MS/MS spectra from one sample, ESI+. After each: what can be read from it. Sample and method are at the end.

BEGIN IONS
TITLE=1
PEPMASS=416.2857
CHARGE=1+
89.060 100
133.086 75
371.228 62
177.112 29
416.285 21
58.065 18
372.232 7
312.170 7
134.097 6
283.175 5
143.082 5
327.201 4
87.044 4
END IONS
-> C18H42NO9+; most likely C18H38O9 as [M+NH4]+. No structure assigned. Likely class: Organooxygen compounds. (p = 0.83). Observed at 161 s.
Structure candidates for C18H38O9 [M+NH4]+, most likely first: 3,6,9,12,15,18,21,24-octaoxahexacosan-1-ol, CCOCCOCCOCCOCCOCCOCCOCCOCCO (0.41); something else (0.59)
Peak assignments: 87.044 C4H7O2+; 89.060 C4H9O2+; 177.112 C8H17O4+; 283.175 C12H27O7+ loss of C6H15NO2; 327.201 C14H31O8+ loss of C4H11NO; 371.228 C16H35O9+ loss of C2H7N; 416.285 C18H42NO9+ precursor

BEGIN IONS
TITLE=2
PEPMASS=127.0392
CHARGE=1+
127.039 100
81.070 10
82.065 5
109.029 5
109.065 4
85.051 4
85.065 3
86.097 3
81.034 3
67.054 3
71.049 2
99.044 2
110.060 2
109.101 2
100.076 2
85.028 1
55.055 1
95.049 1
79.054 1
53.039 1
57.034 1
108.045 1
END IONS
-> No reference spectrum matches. No formula scored well. Mass differences fit H2O to 109.029, CO to 99.044, C2H2O to 85.028, CH2O2 to 81.034. By mass alone: 109.029 C6H5O2+, 99.044 C5H7O2+, 95.049 C6H7O+, 85.028 C4H5O2+, 81.034 C5H5O+, 79.054 C6H7+, 71.049 C4H7O+, 67.054 C5H7+, 57.034 C3H5O+, 55.055 C4H7+, 53.039 C4H5+. Observed at 163 s.

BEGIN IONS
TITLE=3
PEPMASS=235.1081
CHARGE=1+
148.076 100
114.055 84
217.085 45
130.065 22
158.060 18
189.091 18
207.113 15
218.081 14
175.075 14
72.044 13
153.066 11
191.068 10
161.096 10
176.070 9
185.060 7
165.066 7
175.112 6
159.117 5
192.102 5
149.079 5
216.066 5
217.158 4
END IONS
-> [M+H]+ of C12H14N2O3; a weak lead is N-[3-(2-formamidophenyl)-3-oxopropyl]acetamide, CC(=O)NCCC(=O)c1ccccc1NC=O or something close to it. (p = 0.50). Observed at 163 s.
Structure candidates for C12H14N2O3 [M+H]+, most likely first: N-[3-(2-formamidophenyl)-3-oxopropyl]acetamide, CC(=O)NCCC(=O)c1ccccc1NC=O (0.38); something else (0.62)
Peak assignments: 72.044 C3H6NO+ loss of C9H9NO2; 114.055 C5H8NO2+ loss of C7H7NO; 130.065 C9H8N+ loss of C3H7NO3; 148.076 C9H10NO+ loss of C3H5NO2; 153.066 C7H9N2O2+ loss of C5H6O; 158.060 C10H8NO+ loss of C2H7NO2; 161.096 C11H13O+ loss of CH2N2O2; 165.066 C8H9N2O2+ loss of C4H6O; 175.075 C11H11O2+ loss of CH4N2O; 176.070 C10H10NO2+ loss of C2H5NO; 192.102 C11H14NO2+ loss of HNCO; 207.113 C11H15N2O2+ loss of CO; 218.081 C12H12NO3+ loss of NH3

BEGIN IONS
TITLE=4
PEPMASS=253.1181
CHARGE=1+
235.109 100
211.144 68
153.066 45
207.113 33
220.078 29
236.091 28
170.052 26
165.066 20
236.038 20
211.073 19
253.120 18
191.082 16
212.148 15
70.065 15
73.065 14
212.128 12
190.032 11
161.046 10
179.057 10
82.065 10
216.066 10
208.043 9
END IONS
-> C12H17N2O4+; most likely C12H16N2O4 as [M+H]+. No structure assigned. (p = 0.81). Observed at 164 s.
Peak assignments: 70.065 C4H8N+ loss of C8H9NO4; 73.065 C4H9O+ loss of C8H8N2O3; 82.065 C5H8N+ loss of C7H9NO4; 153.066 C7H9N2O2+ loss of C5H8O2; 161.046 C9H7NO2+•; 165.066 C8H9N2O2+ loss of C4H8O2; 179.057 C9H9NO3+•; 191.082 C10H11N2O2+ loss of C2H6O2; 207.113 C11H15N2O2+ loss of CH2O2; 235.109 C12H15N2O3+ loss of H2O; 236.091 C12H14NO4+ loss of NH3; 253.120 C12H17N2O4+ precursor

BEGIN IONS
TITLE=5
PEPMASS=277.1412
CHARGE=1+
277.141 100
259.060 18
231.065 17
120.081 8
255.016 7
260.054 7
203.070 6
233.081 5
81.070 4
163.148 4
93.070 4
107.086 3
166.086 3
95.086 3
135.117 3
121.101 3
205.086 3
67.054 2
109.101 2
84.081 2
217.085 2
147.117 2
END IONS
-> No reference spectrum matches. No formula scored well. By mass alone: 163.148 C12H19+, 147.117 C11H15+, 135.117 C10H15+, 120.081 C8H10N+, 109.101 C8H13+, 107.086 C8H11+, 95.086 C7H11+, 93.070 C7H9+, 84.081 C5H10N+, 81.070 C6H9+, 67.054 C5H7+. Possible markers: 120.081 (phenylalanine immonium). Observed at 165 s.

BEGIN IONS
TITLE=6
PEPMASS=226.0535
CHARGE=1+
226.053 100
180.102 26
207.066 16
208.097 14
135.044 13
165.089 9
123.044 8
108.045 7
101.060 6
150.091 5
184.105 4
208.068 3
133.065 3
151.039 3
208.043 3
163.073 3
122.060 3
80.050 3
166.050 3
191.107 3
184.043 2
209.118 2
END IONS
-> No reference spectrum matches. No formula scored well. Mass differences fit H2O to 208.043. By mass alone: 150.091 C9H12NO+, 123.044 C7H7O2+, 122.060 C7H8NO+, 108.045 C6H6NO+, 101.060 C5H9O2+, 80.050 C5H6N+. Observed at 168 s.

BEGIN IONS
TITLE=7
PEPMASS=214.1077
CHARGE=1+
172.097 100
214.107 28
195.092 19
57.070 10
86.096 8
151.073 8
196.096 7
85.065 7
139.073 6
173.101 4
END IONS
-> C10H16NO4+; most likely C10H15NO4 as [M+H]+. No structure assigned. (p = 0.77). Observed at 170 s.
Peak assignments: 57.070 C4H9+ loss of C6H7NO4; 85.065 C5H9O+ loss of C5H7NO3; 86.096 C5H12N+ loss of C5H4O4; 172.097 C8H14NO3+ loss of C2H2O; 214.107 C10H16NO4+ precursor

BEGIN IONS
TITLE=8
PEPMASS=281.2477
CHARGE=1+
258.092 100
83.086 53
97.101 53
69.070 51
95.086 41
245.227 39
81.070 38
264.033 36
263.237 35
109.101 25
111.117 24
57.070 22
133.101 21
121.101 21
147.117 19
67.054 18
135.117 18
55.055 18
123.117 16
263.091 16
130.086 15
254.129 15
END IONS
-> Ion formula C18H33O2+; adduct and structure open. Likely class: Fatty Acyls. (p = 1.00). Observed at 170 s.
Peak assignments: 55.055 C4H7+; 57.070 C4H9+; 67.054 C5H7+; 69.070 C5H9+; 81.070 C6H9+; 83.086 C6H11+ loss of C12H22O2; 95.086 C7H11+ loss of C11H22O2; 97.101 C7H13+ loss of C11H20O2; 109.101 C8H13+ loss of C10H20O2; 111.117 C8H15+ loss of C10H18O2; 135.117 C10H15+ loss of C8H18O2; 147.117 C11H15+ loss of C7H18O2; 245.227 C18H29+ loss of 2 H2O; 263.237 C18H31O+ loss of H2O

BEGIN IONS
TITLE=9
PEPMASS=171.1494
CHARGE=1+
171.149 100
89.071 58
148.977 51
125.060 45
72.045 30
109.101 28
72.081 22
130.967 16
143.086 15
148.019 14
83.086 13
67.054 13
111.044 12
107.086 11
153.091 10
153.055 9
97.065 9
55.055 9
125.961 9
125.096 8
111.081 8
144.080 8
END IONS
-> Ion formula probably C9H19N2O+. (p = 0.59). Observed at 171 s.
Peak assignments: 55.055 C4H7+ loss of C5H12N2O; 67.054 C5H7+ loss of C4H12N2O; 72.045 C3H6NO+ loss of C6H13N; 72.081 C4H10N+ loss of C5H9NO; 83.086 C6H11+ loss of C3H8N2O; 89.071 C3H9N2O+ loss of C6H10; 97.065 C6H9O+ loss of C3H10N2; 107.086 C8H11+ loss of CH8N2O; 109.101 C8H13+ loss of CH6N2O; 111.081 C7H11O+ loss of C2H8N2; 125.096 C8H13O+ loss of CH6N2; 171.149 C9H19N2O+ precursor

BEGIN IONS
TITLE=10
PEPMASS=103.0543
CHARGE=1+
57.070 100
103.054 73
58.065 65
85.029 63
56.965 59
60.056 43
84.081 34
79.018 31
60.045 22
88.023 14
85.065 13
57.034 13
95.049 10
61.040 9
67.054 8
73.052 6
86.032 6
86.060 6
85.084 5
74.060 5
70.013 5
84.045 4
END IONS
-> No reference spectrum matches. No formula scored well. Observed at 172 s.

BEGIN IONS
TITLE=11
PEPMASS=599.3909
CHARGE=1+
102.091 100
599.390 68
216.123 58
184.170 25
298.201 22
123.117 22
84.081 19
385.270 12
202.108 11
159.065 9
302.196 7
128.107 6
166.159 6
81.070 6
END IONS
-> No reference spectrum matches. Candidate ion formulas, none certain: C31H55N2O9+ (95% of fragment height). Under C31H55N2O9+: peaks explained: 385.270 C20H37N2O5+, 302.196 C15H28NO5+, 298.201 C16H28NO4+, 216.123 C10H18NO4+, 202.108 C9H16NO4+, 184.170 C11H22NO+, 166.159 C11H20N+, 159.065 C7H11O4+, 128.107 C7H14NO+, 102.091 C5H12NO+, 84.081 C5H10N+, 81.070 C6H9+. Observed at 172 s.

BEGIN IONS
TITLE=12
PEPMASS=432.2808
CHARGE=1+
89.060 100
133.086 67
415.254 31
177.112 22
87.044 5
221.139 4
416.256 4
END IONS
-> Likely Nonaethylene glycol, OCCOCCOCCOCCOCCOCCOCCOCCOCCO (C18H38O10, [M+NH4]+). Likely class: Organooxygen compounds. (p = 0.88). Observed at 173 s.
Structure candidates for C18H38O10 [M+NH4]+, most likely first: Nonaethylene glycol, OCCOCCOCCOCCOCCOCCOCCOCCOCCO (0.88); something else (0.12)
Peak assignments: 87.044 C4H7O2+; 89.060 C4H9O2+ from *CCOCCO; 177.112 C8H17O4+ from *CCOCCOCCOCCO; 221.139 C10H21O5+ from *CCOCCOCCOCCOCCO; 415.254 C18H39O10+ loss of NH3

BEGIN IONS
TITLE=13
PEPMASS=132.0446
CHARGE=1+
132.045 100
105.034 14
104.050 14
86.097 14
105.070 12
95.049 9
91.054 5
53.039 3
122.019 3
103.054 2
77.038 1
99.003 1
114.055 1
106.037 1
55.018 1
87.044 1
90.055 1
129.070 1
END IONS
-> Ion formula C8H6NO+; adduct and structure open. This ion alone may not settle the call. Observed at 173 s.

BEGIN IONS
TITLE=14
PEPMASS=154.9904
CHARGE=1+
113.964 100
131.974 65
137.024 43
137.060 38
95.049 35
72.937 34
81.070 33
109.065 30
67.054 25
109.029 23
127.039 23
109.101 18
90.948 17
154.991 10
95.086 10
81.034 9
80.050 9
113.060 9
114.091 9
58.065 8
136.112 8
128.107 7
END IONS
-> Probably not a sample metabolite as such: iron adduct ion, FeC4H7N2O+. (p = 0.93). Observed at 174 s.

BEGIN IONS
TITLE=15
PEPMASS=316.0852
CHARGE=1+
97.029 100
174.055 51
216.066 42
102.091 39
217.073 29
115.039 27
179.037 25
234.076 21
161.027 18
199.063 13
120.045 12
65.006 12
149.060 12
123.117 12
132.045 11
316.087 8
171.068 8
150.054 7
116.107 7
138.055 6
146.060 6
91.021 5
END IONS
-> C13H18NO6S+; most likely C13H17NO6S as [M+H]+. No structure assigned. A better scan would help confirm this. (p = 0.72). Observed at 175 s.
Peak assignments: 65.006 CH5OS+; 91.021 C3H7OS+; 97.029 C5H5O2+; 102.091 C5H12NO+; 115.039 C5H7O3+; 116.107 C6H14NO+ loss of C7H4O5S; 120.045 C7H6NO+ loss of C6H12O5S; 132.045 C8H6NO+ loss of C5H12O5S; 138.055 C7H8NO2+ loss of C6H10O4S; 146.060 C9H8NO+ loss of C4H10O5S; 149.060 C9H9O2+ loss of C4H9NO4S; 150.054 C8H8NO2+ loss of C5H10O4S; 161.027 C6H9O3S+ loss of C7H9NO3; 174.055 C10H8NO2+ loss of C3H10O4S; 179.037 C6H11O4S+ loss of C7H7NO2; 216.066 C12H10NO3+ loss of CH8O3S; 217.073 C12H11NO3+•; 234.076 C12H12NO4+ loss of CH6O2S; 316.087 C13H18NO6S+ precursor

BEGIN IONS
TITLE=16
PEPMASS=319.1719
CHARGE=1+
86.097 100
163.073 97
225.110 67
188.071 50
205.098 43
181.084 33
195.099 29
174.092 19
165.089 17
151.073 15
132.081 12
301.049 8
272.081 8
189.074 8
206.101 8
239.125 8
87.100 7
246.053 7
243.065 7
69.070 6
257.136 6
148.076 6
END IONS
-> Ion formula probably C11H23N6O5+. This ion alone may not settle the call. (p = 0.59). Observed at 175 s.
Peak assignments: 69.070 C5H9+; 86.097 C5H12N+; 163.073 C6H7N6+ loss of C5H16O5; 165.089 C6H9N6+ loss of C5H14O5; 181.084 C8H11N3O2+•; 225.110 C8H13N6O2+ loss of C3H10O3; 239.125 C9H15N6O2+ loss of C2H8O3; 257.136 C9H17N6O3+ loss of C2H6O2

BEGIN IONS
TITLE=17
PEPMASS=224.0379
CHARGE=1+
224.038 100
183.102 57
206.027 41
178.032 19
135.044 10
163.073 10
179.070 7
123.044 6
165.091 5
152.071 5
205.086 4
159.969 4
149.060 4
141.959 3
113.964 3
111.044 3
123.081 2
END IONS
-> Ion formula probably C10H10NO3S+. (p = 0.63). Observed at 175 s.
Peak assignments: 111.044 C6H7O2+ loss of C4H3NOS; 113.964 C3NO2S+ loss of C7H10O; 123.044 C7H7O2+ loss of C3H3NOS; 135.044 C8H7O2+ loss of C2H3NOS; 141.959 C4NO3S+ loss of C6H10; 149.060 C9H9O2+ loss of CHNOS; 152.071 C8H10NO2+ loss of C2OS; 178.032 C9H8NOS+ loss of CH2O2; 206.027 C10H8NO2S+ loss of H2O; 224.038 C10H10NO3S+ precursor

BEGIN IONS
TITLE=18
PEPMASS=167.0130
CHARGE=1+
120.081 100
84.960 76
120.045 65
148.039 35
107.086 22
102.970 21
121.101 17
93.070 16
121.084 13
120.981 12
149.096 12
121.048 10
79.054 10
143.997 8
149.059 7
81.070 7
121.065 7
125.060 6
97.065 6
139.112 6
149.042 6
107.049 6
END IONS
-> Probably not a sample metabolite as such: calcium adduct ion, CaC5H7N2O2+. A better scan would help confirm this. (p = 0.84). Observed at 176 s.

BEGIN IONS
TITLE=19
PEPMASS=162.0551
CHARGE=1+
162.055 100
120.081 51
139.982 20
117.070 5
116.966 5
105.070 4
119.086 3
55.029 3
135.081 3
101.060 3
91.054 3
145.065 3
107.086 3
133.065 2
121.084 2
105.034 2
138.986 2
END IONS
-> Ion formula probably C9H8NO2+. A better scan would help confirm this. Observed at 176 s.

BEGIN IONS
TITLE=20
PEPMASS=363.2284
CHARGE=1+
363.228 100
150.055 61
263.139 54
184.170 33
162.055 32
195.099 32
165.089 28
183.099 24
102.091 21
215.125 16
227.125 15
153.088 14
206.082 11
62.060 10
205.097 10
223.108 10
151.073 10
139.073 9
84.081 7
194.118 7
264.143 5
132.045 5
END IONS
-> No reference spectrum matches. No formula scored well. By mass alone: 102.091 C5H12NO+, 84.081 C5H10N+, 62.060 C2H8NO+. Observed at 176 s.

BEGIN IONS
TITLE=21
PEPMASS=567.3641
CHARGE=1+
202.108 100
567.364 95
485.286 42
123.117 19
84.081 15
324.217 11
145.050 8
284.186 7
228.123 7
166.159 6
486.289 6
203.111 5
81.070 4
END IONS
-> C30H51N2O8+; most likely C30H50N2O8 as [M+H]+. No structure assigned. (p = 0.89). Observed at 177 s.
Peak assignments: 81.070 C6H9+; 84.081 C5H10N+; 145.050 C6H9O4+; 166.159 C11H20N+; 202.108 C9H16NO4+; 228.123 C11H18NO4+; 284.186 C15H26NO4+; 324.217 C18H30NO4+; 485.286 C24H41N2O8+ loss of C6H10; 567.364 C30H51N2O8+ precursor

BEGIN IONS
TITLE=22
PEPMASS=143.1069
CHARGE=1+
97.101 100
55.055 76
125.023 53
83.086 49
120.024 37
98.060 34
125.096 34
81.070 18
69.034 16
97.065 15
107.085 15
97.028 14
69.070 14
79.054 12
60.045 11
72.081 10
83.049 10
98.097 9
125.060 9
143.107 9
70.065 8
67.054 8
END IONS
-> C8H15O2+; most likely C8H14O2 as [M+H]+. No structure assigned. (p = 0.78). Observed at 177 s.
Structure candidates for C8H14O2 [M+H]+, most likely first: gamma-Octanolactone, CCCCC1CCC(=O)O1 (0.07); CCCC1CCCC(=O)O1 (0.06); 6-ethyl-4-methyloxan-2-one, CCC1CC(C)CC(=O)O1 (0.04); 5-butan-2-yloxolan-2-one, CCC(C)C1CCC(=O)O1 (0.03); something else (0.80)
Peak assignments: 55.055 C4H7+ loss of C4H8O2; 67.054 C5H7+ loss of C3H8O2; 69.034 C4H5O+ loss of C4H10O; 69.070 C5H9+ loss of C3H6O2; 79.054 C6H7+ loss of C2H8O2; 81.070 C6H9+ loss of C2H6O2; 83.049 C5H7O+ loss of C3H8O; 83.086 C6H11+ loss of C2H4O2; 97.065 C6H9O+ loss of C2H6O; 97.101 C7H13+ loss of CH2O2; 107.085 C8H11+ loss of 2 H2O; 125.096 C8H13O+ loss of H2O; 143.107 C8H15O2+ precursor

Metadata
Organism or sample type: Alternaria
Acquired on: Q Exactive
Study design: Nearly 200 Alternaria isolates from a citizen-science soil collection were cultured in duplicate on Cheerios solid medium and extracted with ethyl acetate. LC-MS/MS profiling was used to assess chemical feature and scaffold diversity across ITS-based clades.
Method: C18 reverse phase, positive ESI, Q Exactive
Extract: ethyl acetate
Time: 3 weeks
Material: fungal culture extract
Title: Chemical and Genetic Fungal Diversity
